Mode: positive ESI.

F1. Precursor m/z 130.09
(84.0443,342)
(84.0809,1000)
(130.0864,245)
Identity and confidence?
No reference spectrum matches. Formula: undetermined. Retention time: 9.7 min.

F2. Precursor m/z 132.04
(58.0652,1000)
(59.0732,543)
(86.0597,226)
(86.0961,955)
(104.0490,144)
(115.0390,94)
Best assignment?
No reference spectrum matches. Formula: undetermined. By mass alone: 115.0390 C5H7O3+. Retention time: 9.7 min.

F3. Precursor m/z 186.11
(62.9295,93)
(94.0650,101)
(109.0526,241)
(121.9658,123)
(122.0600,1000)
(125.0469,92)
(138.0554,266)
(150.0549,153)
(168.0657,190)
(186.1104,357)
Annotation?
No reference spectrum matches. Formula: undetermined. Retention time: 9.7 min.

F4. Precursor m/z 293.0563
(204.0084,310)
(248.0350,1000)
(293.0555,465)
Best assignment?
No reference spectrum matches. Formula: undetermined. Retention time: 9.7 min.

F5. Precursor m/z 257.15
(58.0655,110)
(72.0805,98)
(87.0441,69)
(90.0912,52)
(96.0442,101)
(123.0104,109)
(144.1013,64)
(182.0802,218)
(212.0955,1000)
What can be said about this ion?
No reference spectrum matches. Formula: undetermined. By mass alone: 96.0442 C5H6NO+, 90.0912 C4H12NO+, 87.0441 C4H7O2+, 72.0805 C4H10N+, 58.0655 C3H8N+. Retention time: 9.7 min.

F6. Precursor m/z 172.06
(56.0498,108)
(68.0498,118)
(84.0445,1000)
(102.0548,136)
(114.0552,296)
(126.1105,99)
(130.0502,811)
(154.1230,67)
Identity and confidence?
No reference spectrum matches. Formula: undetermined. By mass alone: 130.0502 C5H8NO3+, 114.0552 C5H8NO2+, 102.0548 C4H8NO2+, 84.0445 C4H6NO+, 68.0498 C4H6N+, 56.0498 C3H6N+. Retention time: 9.7 min.

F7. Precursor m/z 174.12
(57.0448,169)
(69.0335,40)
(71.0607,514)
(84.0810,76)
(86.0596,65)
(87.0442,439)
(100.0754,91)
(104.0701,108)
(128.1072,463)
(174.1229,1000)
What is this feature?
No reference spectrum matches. Formula: undetermined. Retention time: 9.6 min.

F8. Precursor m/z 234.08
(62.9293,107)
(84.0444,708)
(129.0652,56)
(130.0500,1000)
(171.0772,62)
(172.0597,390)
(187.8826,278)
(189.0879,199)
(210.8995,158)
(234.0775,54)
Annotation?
Reads as inorganic or metal-containing ion. A better scan would help confirm this. (p = 0.78). Retention time: 9.7 min.

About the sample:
Organism or sample type: Homo sapiens
Instrument: Q Exactive
Method: pHILIC, Q Exactive, positive mode MS/MS
Clinical group: resistant hypertension patients
Smoking: ExSmoker
Extract: chloroform/methanol/water (1:3:1)
Material: urine
Title: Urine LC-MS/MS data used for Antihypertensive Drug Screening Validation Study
